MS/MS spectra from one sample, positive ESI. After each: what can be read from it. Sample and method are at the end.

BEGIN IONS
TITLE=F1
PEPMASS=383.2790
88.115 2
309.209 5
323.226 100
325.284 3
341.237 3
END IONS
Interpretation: Ranked ion formulas (unconfirmed): C23H35N4O+ (71% of fragment height). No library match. RT = 3.0 min

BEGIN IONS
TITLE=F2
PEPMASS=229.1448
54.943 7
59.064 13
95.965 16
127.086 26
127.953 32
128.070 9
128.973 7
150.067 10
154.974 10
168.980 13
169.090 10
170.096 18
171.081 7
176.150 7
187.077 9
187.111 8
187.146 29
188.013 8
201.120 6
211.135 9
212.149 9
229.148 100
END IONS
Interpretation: Precursor loses H2O to 211.135. Low-mass fragments fit 170.096 C12H12N+. Formula: undetermined. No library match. RT = 3.4 min

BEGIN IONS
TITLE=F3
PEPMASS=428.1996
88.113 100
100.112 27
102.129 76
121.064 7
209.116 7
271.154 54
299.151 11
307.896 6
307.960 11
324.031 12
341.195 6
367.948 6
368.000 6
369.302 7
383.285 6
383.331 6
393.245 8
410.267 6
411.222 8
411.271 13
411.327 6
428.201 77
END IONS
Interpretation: Low-mass fragments fit 102.129 C6H16N+, 100.112 C6H14N+. Formula: undetermined. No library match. RT = 3.6 min

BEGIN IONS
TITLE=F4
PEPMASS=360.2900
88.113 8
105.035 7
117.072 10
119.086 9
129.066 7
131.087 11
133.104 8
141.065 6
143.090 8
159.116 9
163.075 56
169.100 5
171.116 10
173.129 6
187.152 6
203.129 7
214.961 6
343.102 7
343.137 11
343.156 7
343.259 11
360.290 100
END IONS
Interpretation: Best ion formula, uncertain: C23H38NO2+. This scan alone may not settle the call. RT = 3.7 min

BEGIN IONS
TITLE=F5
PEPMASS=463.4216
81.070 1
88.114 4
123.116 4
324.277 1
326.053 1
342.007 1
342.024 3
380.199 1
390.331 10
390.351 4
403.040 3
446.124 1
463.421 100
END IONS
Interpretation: Low-mass fragments fit 123.116 C9H15+, 81.070 C6H9+. Formula: undetermined. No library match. RT = 3.7 min

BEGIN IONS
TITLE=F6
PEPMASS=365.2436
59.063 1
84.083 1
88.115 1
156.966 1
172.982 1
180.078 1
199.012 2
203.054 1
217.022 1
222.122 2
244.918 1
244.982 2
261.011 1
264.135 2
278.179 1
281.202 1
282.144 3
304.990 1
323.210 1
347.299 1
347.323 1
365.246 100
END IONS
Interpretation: Best ion formula, uncertain: C23H34NaO2+. Another ion of the same compound would help confirm this. RT = 3.8 min

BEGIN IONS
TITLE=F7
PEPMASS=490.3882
55.058 2
83.087 5
100.113 64 C6H14N+
149.023 2
391.285 4 C24H39O4+
417.351 1
490.390 100 C30H52NO4+ (precursor)
END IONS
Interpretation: C30H52NO4+; most likely C30H51NO4 as [M+H]+. No structure assigned. Estimated probability 0.87. RT = 4.3 min

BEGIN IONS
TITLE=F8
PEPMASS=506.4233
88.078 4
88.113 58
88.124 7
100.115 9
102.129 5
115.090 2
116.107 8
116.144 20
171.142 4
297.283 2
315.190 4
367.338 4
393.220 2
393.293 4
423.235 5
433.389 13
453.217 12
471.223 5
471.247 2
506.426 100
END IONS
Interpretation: Low-mass fragments fit 116.144 C7H18N+, 102.129 C6H16N+. Formula: undetermined. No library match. RT = 4.5 min

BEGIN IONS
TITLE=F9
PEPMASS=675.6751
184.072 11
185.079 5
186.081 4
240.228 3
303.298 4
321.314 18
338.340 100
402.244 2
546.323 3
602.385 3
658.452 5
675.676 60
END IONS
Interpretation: The ion is C44H87N2O2+. Another ion of the same compound would help confirm this. RT = 4.5 min

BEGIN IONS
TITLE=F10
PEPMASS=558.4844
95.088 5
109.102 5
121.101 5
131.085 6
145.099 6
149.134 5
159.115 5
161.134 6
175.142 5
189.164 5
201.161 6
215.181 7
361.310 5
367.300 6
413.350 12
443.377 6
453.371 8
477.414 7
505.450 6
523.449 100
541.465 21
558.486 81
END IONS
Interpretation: Precursor loses H2O + NH3 to 523.449. Ranked ion formulas (unconfirmed): C36H64NO3+ (48% of fragment height). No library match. RT = 4.6 min

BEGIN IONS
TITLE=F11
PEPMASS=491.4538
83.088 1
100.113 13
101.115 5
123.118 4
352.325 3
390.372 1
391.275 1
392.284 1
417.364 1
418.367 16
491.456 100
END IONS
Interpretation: Low-mass fragments fit 100.113 C6H14N+. Ranked ion formulas (unconfirmed): C31H59N2O2+ (48% of fragment height). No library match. RT = 4.7 min

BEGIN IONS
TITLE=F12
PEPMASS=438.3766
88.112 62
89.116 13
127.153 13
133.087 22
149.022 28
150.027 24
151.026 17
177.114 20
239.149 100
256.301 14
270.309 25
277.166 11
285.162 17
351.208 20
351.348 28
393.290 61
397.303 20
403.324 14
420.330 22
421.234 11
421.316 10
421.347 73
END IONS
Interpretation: Low-mass fragments fit 133.087 C6H13O3+, 88.112 C5H14N+. Formula: undetermined. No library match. RT = 4.8 min

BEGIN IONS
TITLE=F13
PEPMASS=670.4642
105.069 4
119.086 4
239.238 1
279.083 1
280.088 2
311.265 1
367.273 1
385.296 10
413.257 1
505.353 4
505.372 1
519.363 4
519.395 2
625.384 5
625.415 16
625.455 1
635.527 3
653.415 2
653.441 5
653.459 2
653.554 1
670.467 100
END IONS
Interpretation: Precursor loses NH3 to 653.441. Low-mass fragments fit 119.086 C9H11+, 105.069 C8H9+. Formula: undetermined. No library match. RT = 5.0 min

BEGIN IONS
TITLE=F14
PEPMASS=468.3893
88.111 8
89.059 8
102.129 2
133.086 11
177.110 5
177.124 4
181.117 2
195.122 4 C8H19O5+
283.177 62 C12H27O7+
433.361 3
451.368 31
468.391 100 C24H54NO7+ (precursor)
END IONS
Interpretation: Tentatively Hexaethylene glycol monododecyl ether, CCCCCCCCCCCCOCCOCCOCCOCCOCCOCCO or a related isomer (C24H50O7, [M+NH4]+). Likely class: Organooxygen compounds. Estimated probability 0.51. RT = 5.3 min.
Candidates for C24H50O7 [M+NH4]+, with the chance of each: Hexaethylene glycol monododecyl ether, CCCCCCCCCCCCOCCOCCOCCOCCOCCOCCO 0.27; CCCCCCCCCCC(C)OCCOCCOCCOCCOCCOCCO (in silico) 0.04; CCCCCCCC(CCCC)OCCOCCOCCOCCOCCOCCO 0.03; not listed 0.66

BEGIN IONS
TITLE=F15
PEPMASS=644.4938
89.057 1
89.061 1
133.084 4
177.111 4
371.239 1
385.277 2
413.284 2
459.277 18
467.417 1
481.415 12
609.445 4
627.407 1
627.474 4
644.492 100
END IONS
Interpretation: Best ion formula, uncertain: C32H70NO11+. The call may need more than this one scan. RT = 5.3 min

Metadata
Organism or sample type: Mus musculus
Study design: Lipidomics of plasma, kidney, sciatic nerve and retina from control (db/m) and diabetic (db/db) mice. The study compares diabetic with control animals within each tissue to look at microvascular complications.
Enos background: +/+
Material: retina
Genotype: db/m
Health: control
Study: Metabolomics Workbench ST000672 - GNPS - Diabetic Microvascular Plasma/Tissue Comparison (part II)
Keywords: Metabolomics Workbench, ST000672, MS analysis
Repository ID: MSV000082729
